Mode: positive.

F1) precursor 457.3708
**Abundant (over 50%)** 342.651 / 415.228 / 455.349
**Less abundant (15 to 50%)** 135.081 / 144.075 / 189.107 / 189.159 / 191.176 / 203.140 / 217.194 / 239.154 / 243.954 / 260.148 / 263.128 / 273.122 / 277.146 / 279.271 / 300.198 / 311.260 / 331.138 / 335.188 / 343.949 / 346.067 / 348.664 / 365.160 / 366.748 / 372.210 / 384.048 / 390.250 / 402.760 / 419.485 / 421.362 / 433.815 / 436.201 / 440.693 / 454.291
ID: Ion formula probably C30H49O3+. This scan alone may not settle the call. Retention 489 s.

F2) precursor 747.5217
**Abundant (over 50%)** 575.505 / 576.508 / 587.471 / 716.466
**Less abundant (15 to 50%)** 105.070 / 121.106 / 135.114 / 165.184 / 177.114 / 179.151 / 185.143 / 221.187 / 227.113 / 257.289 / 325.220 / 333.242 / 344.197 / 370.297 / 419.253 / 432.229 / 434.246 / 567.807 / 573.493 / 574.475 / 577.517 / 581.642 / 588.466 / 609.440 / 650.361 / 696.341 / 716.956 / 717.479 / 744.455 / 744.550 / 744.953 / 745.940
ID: Ion formula probably C40H76O10P+. Retention 498 s.

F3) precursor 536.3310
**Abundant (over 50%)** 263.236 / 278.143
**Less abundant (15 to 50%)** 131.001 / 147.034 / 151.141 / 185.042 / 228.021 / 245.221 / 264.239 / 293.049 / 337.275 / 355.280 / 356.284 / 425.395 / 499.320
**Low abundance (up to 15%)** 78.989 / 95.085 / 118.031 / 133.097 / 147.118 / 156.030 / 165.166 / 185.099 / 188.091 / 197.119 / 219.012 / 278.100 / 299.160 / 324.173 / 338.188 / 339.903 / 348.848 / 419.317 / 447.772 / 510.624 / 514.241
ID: Ion formula probably C28H46N3O7+. This scan alone may not settle the call. Retention 337 s.
Assigned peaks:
- 419.317 C26H43O4+ (C2H3N3O3 lost)
- 355.280 C21H39O4+ (C7H7N3O3 lost)
- 338.188 C13H28N3O7+ (C15H18 lost)
- 337.275 C21H37O3+ (C7H9N3O4 lost)
- 324.173 C12H26N3O7+
- 299.160 C14H23N2O5+
- 245.221 C13H29N2O2+
- 197.119 C11H17O3+
- 188.091 C8H14NO4+
- 185.042 C3H9N2O7+
- 156.030 C6H6NO4+
- 147.118 C11H15+
- 133.097 C5H13N2O2+
- 95.085 C7H11+

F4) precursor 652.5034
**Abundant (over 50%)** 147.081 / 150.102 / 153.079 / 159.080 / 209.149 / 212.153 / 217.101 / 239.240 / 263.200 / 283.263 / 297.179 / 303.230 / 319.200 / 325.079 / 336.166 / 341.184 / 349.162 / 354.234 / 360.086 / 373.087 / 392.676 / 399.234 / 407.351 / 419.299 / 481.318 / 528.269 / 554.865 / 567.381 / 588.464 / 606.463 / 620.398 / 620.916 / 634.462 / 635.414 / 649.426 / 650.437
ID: Ion formula probably C34H70NO10+. This scan alone may not settle the call. Retention 589 s.

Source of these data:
Species: Cyanobacteria
Instrument: maXis
Preparation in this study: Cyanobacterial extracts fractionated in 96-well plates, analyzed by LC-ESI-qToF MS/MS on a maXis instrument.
Method: LC-ESI-qToF MS/MS, maXis
Title: Cyanobacteria
Accession: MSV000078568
